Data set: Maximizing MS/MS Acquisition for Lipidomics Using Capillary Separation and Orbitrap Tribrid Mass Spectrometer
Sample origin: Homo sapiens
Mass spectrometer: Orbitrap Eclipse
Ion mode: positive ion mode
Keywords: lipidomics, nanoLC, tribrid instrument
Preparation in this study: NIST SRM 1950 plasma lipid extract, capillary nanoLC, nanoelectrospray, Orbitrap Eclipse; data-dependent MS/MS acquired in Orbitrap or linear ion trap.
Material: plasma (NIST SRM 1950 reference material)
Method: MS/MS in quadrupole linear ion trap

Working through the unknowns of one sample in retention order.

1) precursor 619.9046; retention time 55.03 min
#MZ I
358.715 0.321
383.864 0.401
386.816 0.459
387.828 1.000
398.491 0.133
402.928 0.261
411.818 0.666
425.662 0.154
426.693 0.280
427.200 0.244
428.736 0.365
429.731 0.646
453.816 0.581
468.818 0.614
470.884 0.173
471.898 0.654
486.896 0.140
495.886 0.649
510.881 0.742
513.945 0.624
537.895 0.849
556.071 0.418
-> Reads as inorganic or metal-containing ion.

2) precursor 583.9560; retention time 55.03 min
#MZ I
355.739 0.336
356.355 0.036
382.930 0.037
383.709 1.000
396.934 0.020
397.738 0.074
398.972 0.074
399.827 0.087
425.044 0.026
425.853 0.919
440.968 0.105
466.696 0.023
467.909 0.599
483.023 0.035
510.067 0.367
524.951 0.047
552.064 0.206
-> Reads as inorganic or metal-containing ion.

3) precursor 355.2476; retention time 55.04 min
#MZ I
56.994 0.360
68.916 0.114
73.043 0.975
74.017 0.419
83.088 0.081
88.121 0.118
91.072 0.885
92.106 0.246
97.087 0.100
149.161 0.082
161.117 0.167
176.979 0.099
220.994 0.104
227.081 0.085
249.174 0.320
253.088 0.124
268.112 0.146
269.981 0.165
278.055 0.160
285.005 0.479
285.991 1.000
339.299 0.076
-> Reads as siloxane background ion. A better scan would help confirm this.

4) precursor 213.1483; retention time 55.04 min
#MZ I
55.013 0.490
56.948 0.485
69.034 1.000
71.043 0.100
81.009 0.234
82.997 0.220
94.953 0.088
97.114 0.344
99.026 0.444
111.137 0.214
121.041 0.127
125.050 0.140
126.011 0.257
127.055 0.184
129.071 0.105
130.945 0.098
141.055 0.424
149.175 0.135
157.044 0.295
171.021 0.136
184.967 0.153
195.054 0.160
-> Tentative composition C12H21O3+. Some main peaks are unassigned, so the spectrum may be mixed.

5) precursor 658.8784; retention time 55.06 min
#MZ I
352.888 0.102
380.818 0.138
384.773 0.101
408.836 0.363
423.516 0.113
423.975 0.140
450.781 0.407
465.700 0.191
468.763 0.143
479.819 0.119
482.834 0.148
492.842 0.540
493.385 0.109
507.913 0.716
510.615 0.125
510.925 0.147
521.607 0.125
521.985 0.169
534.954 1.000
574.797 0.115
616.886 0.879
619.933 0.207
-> Reads as inorganic or metal-containing ion.

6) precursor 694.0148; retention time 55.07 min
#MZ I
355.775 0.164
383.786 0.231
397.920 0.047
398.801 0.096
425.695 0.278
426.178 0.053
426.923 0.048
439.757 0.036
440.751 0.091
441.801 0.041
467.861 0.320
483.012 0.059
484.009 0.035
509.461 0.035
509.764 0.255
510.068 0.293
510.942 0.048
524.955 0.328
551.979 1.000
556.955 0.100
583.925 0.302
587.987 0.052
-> Reads as inorganic or metal-containing ion.

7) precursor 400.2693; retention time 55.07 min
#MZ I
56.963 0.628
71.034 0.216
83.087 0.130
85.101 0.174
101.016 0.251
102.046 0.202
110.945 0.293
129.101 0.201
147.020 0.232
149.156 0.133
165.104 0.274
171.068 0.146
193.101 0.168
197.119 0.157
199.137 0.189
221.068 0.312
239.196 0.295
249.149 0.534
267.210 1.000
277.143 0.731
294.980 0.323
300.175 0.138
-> Tentative composition C21H38NO6+. Some main peaks are unassigned, so the spectrum may be mixed.

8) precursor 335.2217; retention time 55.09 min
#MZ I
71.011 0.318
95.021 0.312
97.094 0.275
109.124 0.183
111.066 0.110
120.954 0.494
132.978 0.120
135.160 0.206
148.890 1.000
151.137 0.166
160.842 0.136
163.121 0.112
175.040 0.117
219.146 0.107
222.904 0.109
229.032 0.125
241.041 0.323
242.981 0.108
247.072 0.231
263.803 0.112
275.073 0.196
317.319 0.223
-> Tentative composition C20H31O4+.
